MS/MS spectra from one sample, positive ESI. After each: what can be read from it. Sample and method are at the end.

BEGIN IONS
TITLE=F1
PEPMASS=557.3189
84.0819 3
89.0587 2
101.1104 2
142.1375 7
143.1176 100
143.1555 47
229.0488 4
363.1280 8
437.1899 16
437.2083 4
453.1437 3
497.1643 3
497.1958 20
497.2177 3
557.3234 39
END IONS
By mass alone: 143.1555 C8H19N2+. Ranked ion formulas (unconfirmed): C29H46N2NaO7+ (55% of fragment height). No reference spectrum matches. Elutes at 37 s.

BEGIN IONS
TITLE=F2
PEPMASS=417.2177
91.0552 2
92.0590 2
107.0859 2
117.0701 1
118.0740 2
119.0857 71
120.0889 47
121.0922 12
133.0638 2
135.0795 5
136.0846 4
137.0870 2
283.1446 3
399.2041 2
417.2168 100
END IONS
By mass alone: 119.0857 C9H11+. Ranked ion formulas (unconfirmed): C26H29N2O3+ (78% of fragment height). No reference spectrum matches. Elutes at 38 s.

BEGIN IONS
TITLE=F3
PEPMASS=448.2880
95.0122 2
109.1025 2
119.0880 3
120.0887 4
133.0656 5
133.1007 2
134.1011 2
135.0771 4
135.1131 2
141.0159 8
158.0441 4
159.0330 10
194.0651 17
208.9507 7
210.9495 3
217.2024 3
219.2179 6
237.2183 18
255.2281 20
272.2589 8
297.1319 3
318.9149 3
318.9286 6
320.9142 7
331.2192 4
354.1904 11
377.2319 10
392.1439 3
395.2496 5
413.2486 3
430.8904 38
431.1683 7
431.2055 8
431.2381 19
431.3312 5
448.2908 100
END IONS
Neutral losses: C6H8O6 to 272.2589. By mass alone: 133.1007 C10H13+, 95.0122 C5H3O2+. Formula: undetermined. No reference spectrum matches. Elutes at 51 s.

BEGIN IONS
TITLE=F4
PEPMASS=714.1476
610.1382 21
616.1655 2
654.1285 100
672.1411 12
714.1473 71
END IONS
Neutral losses: C2H2O to 672.1411, C2H4O2 to 654.1285. Ranked ion formulas (unconfirmed): C27H33NNaO20+ (100% of fragment height). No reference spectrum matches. Elutes at 52 s.

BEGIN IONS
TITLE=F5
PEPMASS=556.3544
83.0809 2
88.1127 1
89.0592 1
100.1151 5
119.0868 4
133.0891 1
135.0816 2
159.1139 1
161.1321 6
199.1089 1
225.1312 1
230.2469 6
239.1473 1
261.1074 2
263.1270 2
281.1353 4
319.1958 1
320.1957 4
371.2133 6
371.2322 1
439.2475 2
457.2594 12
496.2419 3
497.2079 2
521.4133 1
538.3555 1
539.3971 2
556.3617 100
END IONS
By mass alone: 161.1321 C12H17+, 135.0816 C9H11O+, 89.0592 C4H9O2+, 88.1127 C5H14N+. Formula: undetermined. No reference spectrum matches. Elutes at 57 s.

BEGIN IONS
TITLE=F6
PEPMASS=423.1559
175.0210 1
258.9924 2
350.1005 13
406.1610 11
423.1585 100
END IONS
The ion is C23H28KO5+. This ion alone may not settle the call. Elutes at 58 s.

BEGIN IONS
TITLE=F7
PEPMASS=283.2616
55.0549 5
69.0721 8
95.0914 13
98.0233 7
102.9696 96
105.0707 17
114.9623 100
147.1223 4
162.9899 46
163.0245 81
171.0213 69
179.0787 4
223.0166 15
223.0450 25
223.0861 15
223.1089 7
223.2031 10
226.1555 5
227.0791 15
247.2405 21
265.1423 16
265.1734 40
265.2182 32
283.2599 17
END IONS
Neutral losses: 2 H2O to 247.2405. Formula: undetermined. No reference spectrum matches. Elutes at 64 s.

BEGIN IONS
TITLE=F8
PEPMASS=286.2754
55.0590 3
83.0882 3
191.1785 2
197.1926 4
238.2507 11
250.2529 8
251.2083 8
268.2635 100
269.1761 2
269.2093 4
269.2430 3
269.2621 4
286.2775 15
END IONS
Ranked ion formulas (unconfirmed): C17H36NO2+ (36% of fragment height). The first would be C17H35NO2 as [M+H]+. Under C17H36NO2+: peaks explained: 268.2635 C17H34NO+, 250.2529 C17H32N+. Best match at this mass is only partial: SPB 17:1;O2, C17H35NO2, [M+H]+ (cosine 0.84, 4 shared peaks). Elutes at 94 s.

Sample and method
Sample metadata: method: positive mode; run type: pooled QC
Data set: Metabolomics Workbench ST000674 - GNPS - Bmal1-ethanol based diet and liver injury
Tags: Metabolomics Workbench, ST000674, MS analysis
